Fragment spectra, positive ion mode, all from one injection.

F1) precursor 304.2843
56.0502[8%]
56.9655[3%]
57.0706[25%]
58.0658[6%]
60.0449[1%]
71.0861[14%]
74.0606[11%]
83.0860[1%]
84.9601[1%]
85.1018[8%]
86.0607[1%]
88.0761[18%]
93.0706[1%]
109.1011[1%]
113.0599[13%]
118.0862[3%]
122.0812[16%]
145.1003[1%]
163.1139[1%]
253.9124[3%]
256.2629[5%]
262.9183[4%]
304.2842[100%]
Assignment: C17H38NO3+; most likely C17H37NO3 as [M+H]+. No structure assigned. Likely class: Organonitrogen compounds. It comes off at 5.3 min.
Peak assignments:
  304.2842: C17H38NO3+ precursor
  256.2629: C16H34NO+ (loss of CH4O2)
  122.0812: C4H12NO3+ (loss of C13H26)
  118.0862: C5H12NO2+ (loss of C12H26O)
  113.0599: C6H9O2+ (loss of C11H29NO)
  88.0761: C4H10NO+
  85.1018: C6H13+
  74.0606: C3H8NO+
  71.0861: C5H11+
  58.0658: C3H8N+
  57.0706: C4H9+
  56.0502: C3H6N+
Possible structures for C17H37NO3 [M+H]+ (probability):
  N,N-bis(2-hydroxyethyl)tridecan-1-amine oxide, CCCCCCCCCCCCC[N+]([O-])(CCO)CCO 0.49
  not listed 0.51

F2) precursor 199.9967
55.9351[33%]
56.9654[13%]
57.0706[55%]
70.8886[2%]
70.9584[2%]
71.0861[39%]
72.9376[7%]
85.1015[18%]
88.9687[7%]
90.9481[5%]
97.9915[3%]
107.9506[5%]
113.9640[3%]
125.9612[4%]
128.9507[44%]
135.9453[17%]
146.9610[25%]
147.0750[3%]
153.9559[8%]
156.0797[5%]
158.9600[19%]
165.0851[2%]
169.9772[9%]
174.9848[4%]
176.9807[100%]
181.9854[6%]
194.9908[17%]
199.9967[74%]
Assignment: Reads as inorganic or metal-containing ion. It comes off at 5.3 min.

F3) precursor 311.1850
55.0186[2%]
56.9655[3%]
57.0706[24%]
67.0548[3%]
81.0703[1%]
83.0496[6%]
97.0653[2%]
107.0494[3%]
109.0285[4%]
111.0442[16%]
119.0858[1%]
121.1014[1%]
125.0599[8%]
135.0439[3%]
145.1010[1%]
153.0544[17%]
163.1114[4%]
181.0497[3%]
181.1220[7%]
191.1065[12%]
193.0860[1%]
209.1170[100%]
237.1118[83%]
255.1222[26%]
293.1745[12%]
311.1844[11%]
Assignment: C17H27O5+; most likely C17H26O5 as [M+H]+. No structure assigned. It comes off at 5.3 min.
Peak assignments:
  311.1844: C17H27O5+ precursor
  293.1745: C17H25O4+ (loss of H2O)
  255.1222: C13H19O5+ (loss of C4H8)
  237.1118: C13H17O4+ (loss of C4H10O)
  209.1170: C12H17O3+ (loss of C5H10O2)
  191.1065: C12H15O2+ (loss of C5H12O3)
  181.1220: C11H17O2+ (loss of C6H10O3)
  163.1114: C11H15O+ (loss of C6H12O4)
  153.0544: C8H9O3+ (loss of C9H18O2)
  125.0599: C7H9O2+ (loss of C10H18O3)
  111.0442: C6H7O2+
  109.0285: C6H5O2+
  83.0496: C5H7O+
  57.0706: C4H9+

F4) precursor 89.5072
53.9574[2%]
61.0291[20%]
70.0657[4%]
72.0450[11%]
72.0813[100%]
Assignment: Unassigned. It comes off at 5.4 min.

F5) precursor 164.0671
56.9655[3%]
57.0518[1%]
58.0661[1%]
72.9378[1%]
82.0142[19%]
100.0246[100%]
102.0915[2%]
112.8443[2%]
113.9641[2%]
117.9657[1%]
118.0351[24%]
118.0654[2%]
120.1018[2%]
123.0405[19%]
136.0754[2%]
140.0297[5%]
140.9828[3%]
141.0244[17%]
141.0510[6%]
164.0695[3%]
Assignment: Reads as magnesium adduct ion (MgC6H10N3O+). It comes off at 5.4 min.

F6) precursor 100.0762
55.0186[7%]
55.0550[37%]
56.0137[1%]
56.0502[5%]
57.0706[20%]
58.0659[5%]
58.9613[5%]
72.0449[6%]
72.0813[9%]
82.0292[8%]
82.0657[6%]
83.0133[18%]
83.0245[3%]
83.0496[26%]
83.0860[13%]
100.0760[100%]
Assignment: C5H10NO+; most likely C5H9NO as [M+H]+. No structure assigned. It comes off at 5.4 min.
Peak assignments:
  100.0760: C5H10NO+ precursor
  83.0496: C5H7O+ (loss of NH3)
  82.0657: C5H8N+ (loss of H2O)
  72.0813: C4H10N+ (loss of CO)
  72.0449: C3H6NO+ (loss of C2H4)
  58.0659: C3H8N+ (loss of C2H2O)
  57.0706: C4H9+ (loss of HNCO)
  56.0502: C3H6N+ (loss of C2H4O)
  55.0550: C4H7+ (loss of CH3NO)
  55.0186: C3H3O+ (loss of C2H7N)

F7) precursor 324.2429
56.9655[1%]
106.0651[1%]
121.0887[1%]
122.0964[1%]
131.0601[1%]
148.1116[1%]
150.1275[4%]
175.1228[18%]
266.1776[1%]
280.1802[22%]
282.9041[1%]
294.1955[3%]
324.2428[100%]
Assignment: Likely 4-[4-(diethylamino)benzenecarboximidoyl]-N,N-diethylaniline, CCN(CC)c1ccc(C(=N)c2ccc(N(CC)CC)cc2)cc1 (C21H29N3, [M+H]+). Likely class: Benzene and substituted derivatives. It comes off at 5.4 min.
Peak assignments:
  324.2428: C21H30N3+ precursor
  294.1955: C19H24N3+ (loss of C2H6)
  280.1802: C18H22N3+ (loss of C3H8)
  175.1228: C11H15N2+ from *C(=N)c1ccc(N(CC)CC)cc1
  150.1275: C10H16N+ from *c1ccc(N(CC)CC)cc1
  122.0964: C8H12N+
Possible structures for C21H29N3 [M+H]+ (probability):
  4-[4-(diethylamino)benzenecarboximidoyl]-N,N-diethylaniline, CCN(CC)c1ccc(C(=N)c2ccc(N(CC)CC)cc2)cc1 0.72
  4-[[4-(diethylamino)phenyl]iminomethyl]-N,N-diethylaniline, CCN(CC)c1ccc(C=Nc2ccc(N(CC)CC)cc2)cc1 0.03
  not listed 0.25

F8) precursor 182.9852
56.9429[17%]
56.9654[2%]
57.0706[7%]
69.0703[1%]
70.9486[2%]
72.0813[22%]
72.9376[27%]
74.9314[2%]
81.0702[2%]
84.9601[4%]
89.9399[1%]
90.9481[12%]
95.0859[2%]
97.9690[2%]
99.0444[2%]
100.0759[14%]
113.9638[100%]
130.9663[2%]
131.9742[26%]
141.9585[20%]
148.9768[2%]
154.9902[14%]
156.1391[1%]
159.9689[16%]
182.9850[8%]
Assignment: Reads as iron adduct ion (FeC5H7N2O2+). It comes off at 5.4 min.

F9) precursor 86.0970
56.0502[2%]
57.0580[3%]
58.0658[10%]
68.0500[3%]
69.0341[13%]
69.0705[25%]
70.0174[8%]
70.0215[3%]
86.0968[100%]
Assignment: Precursor loses NH3 to 69.0705, C2H4 to 58.0658. Small ions: 69.0705 C5H9+, 58.0658 C3H8N+, 56.0502 C3H6N+. It comes off at 5.4 min.

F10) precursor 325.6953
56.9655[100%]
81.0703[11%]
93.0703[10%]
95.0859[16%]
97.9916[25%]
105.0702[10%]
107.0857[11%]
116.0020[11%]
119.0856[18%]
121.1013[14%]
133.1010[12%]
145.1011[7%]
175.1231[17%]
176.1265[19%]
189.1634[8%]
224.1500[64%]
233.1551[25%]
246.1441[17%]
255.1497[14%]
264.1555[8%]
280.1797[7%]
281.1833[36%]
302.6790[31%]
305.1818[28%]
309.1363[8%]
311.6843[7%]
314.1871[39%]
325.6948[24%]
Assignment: Small ions: 121.1013 C9H13+, 119.0856 C9H11+, 107.0857 C8H11+, 105.0702 C8H9+, 95.0859 C7H11+, 93.0703 C7H9+, 81.0703 C6H9+. It comes off at 5.5 min.

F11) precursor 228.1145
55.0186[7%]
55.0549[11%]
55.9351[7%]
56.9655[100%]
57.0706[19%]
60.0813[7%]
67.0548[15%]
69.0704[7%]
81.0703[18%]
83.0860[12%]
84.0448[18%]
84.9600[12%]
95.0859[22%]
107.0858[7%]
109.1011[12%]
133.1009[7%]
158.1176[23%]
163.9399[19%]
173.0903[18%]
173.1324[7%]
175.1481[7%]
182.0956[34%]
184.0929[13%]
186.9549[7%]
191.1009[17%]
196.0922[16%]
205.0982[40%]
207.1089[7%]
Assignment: Small ions: 133.1009 C10H13+, 109.1011 C8H13+, 107.0858 C8H11+, 95.0859 C7H11+, 84.0448 C4H6NO+, 83.0860 C6H11+, 81.0703 C6H9+, 69.0704 C5H9+, 67.0548 C5H7+, 60.0813 C3H10N+, 57.0706 C4H9+, 55.0549 C4H7+, 55.0186 C3H3O+. Often a marker: 84.0448 (glutamate or glutamine fragment); isomers are possible. It comes off at 5.5 min.

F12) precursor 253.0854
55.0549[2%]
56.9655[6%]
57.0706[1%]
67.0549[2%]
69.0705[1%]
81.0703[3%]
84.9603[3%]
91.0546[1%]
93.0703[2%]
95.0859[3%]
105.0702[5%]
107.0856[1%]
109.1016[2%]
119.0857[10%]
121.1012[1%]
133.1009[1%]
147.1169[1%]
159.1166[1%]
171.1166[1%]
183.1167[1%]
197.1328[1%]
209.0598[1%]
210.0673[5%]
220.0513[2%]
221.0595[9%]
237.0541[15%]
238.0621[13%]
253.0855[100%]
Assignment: Tentative composition C16H13O3+. It comes off at 5.5 min.
Peak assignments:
  253.0855: C16H13O3+ precursor
  238.0621: C15H10O3+•
  237.0541: C15H9O3+ (loss of CH4)
  221.0595: C15H9O2+ (loss of CH4O)
  220.0513: C15H8O2+•
  210.0673: C14H10O2+•
  209.0598: C14H9O2+ (loss of C2H4O)
  105.0702: C8H9+ (loss of C8H4O3)
  91.0546: C7H7+ (loss of C9H6O3)
  67.0549: C5H7+ (loss of C11H6O3)
  55.0549: C4H7+ (loss of C12H6O3)

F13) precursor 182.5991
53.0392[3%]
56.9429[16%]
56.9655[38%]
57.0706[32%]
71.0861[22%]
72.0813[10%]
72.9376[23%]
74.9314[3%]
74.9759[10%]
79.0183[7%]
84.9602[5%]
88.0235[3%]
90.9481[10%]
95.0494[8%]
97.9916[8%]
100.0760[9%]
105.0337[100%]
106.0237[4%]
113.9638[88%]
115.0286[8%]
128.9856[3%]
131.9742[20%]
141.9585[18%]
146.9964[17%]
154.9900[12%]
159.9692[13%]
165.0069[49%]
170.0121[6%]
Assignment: Unassigned. It comes off at 5.5 min.

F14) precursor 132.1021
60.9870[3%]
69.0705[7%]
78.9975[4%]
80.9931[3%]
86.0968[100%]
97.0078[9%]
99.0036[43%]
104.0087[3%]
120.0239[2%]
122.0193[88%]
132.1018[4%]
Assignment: C6H14NO2+; most likely C6H13NO2 as [M+H]+. No structure assigned. Much of the strong signal is not assigned to this ion. It comes off at 5.5 min.

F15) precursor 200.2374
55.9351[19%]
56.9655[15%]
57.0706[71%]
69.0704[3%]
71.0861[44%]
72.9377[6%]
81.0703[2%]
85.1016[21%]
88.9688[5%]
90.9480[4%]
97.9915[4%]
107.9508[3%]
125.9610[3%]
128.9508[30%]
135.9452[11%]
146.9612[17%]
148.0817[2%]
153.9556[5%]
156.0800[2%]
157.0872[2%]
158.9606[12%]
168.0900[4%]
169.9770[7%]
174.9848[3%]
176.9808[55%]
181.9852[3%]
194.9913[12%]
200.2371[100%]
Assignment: Tentative composition C13H30N+. This spectrum alone may not be enough to confirm it. It comes off at 5.6 min.

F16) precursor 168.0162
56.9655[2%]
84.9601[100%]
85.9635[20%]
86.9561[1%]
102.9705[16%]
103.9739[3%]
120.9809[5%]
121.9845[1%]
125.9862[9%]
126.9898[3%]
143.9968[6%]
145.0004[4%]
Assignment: Reads as inorganic or metal-containing ion. It comes off at 5.6 min.

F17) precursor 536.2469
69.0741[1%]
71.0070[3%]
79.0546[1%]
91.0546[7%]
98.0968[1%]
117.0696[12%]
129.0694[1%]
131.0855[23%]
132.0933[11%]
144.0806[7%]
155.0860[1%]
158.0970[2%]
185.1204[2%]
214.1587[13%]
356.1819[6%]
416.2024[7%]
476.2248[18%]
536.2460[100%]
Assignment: Small ions: 158.0970 C11H12N+, 155.0860 C12H11+, 144.0806 C10H10N+, 131.0855 C10H11+, 129.0694 C10H9+, 117.0696 C9H9+, 98.0968 C6H12N+, 91.0546 C7H7+, 79.0546 C6H7+. Often a marker: 91.0546 (benzyl or tropylium); isomers are possible. Formula candidates: C25H39NNaO10+, score 0.41. It comes off at 5.6 min.

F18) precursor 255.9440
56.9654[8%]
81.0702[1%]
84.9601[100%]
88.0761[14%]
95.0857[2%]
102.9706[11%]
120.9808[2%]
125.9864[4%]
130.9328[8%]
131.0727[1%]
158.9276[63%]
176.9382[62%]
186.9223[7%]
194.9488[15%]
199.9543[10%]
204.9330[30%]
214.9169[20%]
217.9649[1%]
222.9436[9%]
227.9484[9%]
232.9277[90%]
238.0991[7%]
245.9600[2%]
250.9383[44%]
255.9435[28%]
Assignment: Reads as inorganic or metal-containing ion. It comes off at 5.6 min.

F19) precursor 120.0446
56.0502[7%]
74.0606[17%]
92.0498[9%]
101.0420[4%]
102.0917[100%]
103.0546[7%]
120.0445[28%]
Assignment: Small ions: 92.0498 C6H6N+, 56.0502 C3H6N+. It comes off at 5.6 min.

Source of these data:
Mass spectrometer: Q Exactive Plus
Sample metadata: setting: city: Ladera Ranch; material: backyard soil; extract: methanol/dichloromethane/ethyl acetate/acetonitrile 1:1:1:1; state: CA; method: C18 reverse phase, positive mode, Q Exactive Plus
Dataset: Universtiy of Oklahoma USA soils 2019
